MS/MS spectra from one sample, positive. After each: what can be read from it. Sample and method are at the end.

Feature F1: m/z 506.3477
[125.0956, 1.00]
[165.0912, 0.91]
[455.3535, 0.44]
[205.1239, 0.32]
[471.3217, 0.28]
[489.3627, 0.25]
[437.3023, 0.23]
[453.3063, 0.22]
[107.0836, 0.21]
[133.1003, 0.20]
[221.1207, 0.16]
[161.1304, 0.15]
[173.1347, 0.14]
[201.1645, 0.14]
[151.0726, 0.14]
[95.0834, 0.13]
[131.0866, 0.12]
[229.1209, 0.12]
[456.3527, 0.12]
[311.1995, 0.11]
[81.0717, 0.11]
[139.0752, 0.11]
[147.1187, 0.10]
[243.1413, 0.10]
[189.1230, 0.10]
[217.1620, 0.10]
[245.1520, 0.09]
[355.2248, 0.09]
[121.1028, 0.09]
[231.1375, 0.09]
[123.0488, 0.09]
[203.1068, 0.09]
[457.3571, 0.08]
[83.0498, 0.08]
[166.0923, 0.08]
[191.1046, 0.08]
The ion is C29H48NO6+. Elutes at 374 s.

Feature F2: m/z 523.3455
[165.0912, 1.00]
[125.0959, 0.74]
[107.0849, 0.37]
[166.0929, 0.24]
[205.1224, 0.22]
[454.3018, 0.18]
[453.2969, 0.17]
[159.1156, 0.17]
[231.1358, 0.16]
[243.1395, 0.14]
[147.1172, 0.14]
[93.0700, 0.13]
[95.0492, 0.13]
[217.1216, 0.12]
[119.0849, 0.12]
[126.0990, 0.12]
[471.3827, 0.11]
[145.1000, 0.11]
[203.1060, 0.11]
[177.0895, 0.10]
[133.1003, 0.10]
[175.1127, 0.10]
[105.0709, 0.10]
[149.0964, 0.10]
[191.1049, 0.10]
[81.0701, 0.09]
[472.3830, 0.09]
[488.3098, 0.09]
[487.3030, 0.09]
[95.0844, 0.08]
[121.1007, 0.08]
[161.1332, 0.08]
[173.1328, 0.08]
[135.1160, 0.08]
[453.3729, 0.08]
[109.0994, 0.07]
Ion C29H48NO7+, likely [M+NH4]+ of C29H44O7; structure open. The selected precursor is its M+1 isotope peak. (p = 0.91). Elutes at 381 s.

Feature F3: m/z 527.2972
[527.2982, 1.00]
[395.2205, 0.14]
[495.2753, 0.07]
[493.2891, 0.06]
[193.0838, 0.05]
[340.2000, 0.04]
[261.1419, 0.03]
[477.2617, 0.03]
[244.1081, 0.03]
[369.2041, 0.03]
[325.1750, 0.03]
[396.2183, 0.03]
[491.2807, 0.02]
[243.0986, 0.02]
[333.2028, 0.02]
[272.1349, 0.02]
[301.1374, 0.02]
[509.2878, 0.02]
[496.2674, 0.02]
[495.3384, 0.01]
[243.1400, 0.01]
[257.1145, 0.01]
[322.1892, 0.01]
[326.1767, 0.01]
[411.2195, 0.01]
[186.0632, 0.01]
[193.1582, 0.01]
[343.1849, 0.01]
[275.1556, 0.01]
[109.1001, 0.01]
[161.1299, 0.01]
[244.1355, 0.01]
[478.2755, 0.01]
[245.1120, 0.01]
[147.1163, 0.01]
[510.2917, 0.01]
The ion is C29H44NaO7+. Another ion of the same compound would help confirm this. Elutes at 382 s.

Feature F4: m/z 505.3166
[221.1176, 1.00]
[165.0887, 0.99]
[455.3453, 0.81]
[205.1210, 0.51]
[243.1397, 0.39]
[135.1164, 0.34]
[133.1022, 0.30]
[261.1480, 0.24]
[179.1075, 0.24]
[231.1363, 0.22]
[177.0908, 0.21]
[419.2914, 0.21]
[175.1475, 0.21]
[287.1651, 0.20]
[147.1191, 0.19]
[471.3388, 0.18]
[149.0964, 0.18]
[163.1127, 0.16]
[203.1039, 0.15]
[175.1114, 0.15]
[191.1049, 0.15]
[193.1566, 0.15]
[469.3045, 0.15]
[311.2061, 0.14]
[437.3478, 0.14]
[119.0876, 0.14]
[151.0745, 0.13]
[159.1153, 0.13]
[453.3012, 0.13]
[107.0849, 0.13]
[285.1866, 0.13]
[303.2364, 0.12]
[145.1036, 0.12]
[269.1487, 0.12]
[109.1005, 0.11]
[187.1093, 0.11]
Tentative composition C29H45O7+. Elutes at 384 s.

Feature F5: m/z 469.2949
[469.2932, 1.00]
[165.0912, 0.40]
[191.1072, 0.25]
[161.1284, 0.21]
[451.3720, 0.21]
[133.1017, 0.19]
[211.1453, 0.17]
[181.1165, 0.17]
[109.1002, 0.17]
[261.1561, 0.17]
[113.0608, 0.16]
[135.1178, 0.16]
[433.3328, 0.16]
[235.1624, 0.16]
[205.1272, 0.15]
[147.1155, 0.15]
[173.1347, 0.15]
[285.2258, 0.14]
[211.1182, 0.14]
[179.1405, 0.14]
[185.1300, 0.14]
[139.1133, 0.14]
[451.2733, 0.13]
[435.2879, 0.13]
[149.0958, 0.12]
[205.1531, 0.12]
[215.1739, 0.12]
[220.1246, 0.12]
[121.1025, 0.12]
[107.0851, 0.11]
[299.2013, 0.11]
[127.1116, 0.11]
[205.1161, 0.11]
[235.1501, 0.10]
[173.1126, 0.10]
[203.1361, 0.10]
Tentative composition C29H41O5+. Elutes at 385 s.

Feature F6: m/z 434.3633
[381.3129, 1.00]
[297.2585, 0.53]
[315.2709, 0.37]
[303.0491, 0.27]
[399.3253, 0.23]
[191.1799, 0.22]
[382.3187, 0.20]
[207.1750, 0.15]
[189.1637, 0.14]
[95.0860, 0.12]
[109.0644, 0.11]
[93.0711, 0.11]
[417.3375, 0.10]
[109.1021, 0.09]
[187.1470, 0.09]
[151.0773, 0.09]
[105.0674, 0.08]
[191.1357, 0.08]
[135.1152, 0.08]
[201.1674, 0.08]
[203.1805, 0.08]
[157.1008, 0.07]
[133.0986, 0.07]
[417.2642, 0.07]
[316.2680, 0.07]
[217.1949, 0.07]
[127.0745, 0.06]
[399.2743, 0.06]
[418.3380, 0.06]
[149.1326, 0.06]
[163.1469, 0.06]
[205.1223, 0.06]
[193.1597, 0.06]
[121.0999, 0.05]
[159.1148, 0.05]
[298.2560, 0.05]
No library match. Formula: undetermined. Precursor loses H2O + NH3 to 399.3253. By mass alone: 157.1008 C12H13+, 95.0860 C7H11+. Elutes at 392 s.

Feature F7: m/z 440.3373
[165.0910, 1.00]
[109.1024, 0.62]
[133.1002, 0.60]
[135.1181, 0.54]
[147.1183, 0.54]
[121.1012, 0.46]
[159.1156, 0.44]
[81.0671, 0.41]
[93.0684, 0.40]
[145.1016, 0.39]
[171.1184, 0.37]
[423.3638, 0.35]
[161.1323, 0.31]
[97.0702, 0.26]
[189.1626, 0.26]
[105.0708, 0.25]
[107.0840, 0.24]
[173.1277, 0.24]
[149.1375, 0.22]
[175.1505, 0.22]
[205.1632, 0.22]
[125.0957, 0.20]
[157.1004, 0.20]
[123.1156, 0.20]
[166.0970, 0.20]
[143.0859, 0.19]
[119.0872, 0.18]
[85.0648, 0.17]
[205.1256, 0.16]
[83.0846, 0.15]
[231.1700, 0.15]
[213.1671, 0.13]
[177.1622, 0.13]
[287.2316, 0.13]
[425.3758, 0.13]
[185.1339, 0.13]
Tentative composition C25H46NO5+. Elutes at 403 s.

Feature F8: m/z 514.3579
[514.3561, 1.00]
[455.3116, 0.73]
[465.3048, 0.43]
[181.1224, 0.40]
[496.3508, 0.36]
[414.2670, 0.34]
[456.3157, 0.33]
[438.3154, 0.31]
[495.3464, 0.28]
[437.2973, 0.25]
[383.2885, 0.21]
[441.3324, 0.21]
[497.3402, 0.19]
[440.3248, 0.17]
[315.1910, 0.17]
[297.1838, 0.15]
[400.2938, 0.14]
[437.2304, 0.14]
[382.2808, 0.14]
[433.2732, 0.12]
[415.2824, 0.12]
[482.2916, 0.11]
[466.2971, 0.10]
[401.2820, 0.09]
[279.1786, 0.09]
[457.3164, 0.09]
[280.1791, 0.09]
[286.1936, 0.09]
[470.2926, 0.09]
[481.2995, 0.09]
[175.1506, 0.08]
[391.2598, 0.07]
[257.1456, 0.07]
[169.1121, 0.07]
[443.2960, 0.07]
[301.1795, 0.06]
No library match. Formula: undetermined. Elutes at 405 s.

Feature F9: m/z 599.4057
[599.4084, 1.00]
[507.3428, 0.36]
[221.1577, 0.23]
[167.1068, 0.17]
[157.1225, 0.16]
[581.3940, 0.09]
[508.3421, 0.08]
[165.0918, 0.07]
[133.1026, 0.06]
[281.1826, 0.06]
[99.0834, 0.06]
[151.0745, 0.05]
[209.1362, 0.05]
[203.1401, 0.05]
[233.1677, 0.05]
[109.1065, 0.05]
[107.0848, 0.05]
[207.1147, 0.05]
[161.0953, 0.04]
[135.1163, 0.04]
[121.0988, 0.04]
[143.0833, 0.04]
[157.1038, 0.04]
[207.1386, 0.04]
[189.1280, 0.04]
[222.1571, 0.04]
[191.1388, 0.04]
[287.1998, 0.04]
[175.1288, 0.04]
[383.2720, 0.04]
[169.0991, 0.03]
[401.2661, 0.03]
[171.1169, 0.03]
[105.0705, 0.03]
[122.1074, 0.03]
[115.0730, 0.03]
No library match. Formula: undetermined. Precursor loses H2O to 581.3940, C3H9NO2 to 508.3421. By mass alone: 171.1169 C13H15+, 157.1225 C9H17O2+, 107.0848 C8H11+, 105.0705 C8H9+. Elutes at 406 s.

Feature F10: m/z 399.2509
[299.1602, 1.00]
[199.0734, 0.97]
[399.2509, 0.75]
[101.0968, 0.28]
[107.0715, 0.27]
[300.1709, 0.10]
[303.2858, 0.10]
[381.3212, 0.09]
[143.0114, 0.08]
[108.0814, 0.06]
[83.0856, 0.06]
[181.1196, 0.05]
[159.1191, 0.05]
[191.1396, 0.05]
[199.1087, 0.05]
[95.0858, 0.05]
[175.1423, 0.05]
The ion is C18H40O7P+. Likely class: Organic phosphoric acids and derivatives. A better scan would help confirm this. (p = 0.98). Elutes at 411 s.
Peaks:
  399.2509 C18H40O7P+ precursor
  199.1087 C7H20O4P+
  199.0734 C6H16O5P+
  101.0968 C6H13O+
  95.0858 C7H11+
  83.0856 C6H11+

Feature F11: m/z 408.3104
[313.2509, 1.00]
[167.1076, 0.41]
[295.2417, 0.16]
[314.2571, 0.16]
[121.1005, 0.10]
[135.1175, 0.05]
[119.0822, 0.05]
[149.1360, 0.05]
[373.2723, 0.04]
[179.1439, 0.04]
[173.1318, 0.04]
The ion is C24H42NO4+. Elutes at 411 s.

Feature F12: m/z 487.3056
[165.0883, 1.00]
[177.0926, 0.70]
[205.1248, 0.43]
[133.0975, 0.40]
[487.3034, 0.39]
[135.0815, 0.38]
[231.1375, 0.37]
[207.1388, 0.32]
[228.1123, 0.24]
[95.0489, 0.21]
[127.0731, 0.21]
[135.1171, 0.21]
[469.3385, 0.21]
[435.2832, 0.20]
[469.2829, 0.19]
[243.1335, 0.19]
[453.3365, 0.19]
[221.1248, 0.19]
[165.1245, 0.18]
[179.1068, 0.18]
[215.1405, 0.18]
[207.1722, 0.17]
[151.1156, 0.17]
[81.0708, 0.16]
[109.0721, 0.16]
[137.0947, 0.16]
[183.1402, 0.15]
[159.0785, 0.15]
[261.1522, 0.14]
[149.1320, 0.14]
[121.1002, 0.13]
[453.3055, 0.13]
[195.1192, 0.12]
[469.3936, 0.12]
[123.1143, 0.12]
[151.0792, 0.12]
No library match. Formula: undetermined. Elutes at 414 s.

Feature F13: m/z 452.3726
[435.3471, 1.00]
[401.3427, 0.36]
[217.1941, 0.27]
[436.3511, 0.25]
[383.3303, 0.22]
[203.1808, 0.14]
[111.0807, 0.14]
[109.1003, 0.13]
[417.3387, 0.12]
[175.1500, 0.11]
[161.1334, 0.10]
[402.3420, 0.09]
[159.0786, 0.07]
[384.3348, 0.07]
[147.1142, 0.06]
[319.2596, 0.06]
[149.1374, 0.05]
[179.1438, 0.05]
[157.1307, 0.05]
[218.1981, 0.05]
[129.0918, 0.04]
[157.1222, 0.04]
Tentative composition C27H50NO4+. Another ion of the same compound would help confirm this. (p = 0.90). Elutes at 416 s.
Peaks:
  435.3471 C27H47O4+ (loss of NH3)
  217.1941 C16H25+
  179.1438 C12H19O+
  157.1222 C9H17O2+
  129.0918 C7H13O2+
  111.0807 C7H11O+
  109.1003 C8H13+

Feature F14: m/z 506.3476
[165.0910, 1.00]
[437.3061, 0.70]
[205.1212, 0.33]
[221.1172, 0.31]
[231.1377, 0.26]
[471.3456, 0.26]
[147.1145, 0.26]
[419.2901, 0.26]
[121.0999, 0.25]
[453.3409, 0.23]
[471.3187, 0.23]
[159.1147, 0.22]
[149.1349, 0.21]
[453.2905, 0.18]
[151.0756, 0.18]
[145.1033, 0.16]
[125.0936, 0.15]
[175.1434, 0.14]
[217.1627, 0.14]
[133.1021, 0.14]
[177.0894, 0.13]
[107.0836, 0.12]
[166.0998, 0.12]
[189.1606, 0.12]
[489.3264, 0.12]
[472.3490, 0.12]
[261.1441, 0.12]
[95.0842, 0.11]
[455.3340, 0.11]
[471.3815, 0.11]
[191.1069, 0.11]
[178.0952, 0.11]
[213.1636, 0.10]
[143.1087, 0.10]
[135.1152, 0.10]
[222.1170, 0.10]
The ion is C29H48NO6+. Elutes at 418 s.

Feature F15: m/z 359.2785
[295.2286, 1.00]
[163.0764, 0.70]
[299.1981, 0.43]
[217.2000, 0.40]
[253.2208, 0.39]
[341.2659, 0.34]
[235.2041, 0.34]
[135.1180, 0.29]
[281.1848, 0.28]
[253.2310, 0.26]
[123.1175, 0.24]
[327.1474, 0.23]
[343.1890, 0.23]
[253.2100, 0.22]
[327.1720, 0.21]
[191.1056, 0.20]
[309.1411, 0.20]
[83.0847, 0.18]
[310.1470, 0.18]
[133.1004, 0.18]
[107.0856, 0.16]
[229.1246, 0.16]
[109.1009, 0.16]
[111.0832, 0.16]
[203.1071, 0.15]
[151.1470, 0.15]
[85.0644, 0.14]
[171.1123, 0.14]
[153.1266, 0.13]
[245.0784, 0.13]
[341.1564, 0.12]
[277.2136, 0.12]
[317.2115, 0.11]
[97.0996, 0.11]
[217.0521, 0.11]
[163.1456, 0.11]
Tentative composition C20H39O5+. Elutes at 429 s.

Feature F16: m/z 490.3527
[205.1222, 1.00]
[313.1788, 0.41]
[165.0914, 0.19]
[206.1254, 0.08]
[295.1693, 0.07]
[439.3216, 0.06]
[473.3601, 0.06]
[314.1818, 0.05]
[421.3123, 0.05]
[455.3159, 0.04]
Ion C29H48NO5+, likely [M+NH4]+ of C29H44O5; structure open. (p = 0.83). Elutes at 435 s.
Peaks:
  455.3159 C29H43O4+ (loss of H2O + NH3)
  205.1222 C13H17O2+
  165.0914 C10H13O2+

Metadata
Source given for the study: eudicotyledons
Mass spectrometer: Maxis II q-TOF
Preparation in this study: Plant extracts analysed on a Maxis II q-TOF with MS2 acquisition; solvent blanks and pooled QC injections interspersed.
Project: Various plant parts
Accession: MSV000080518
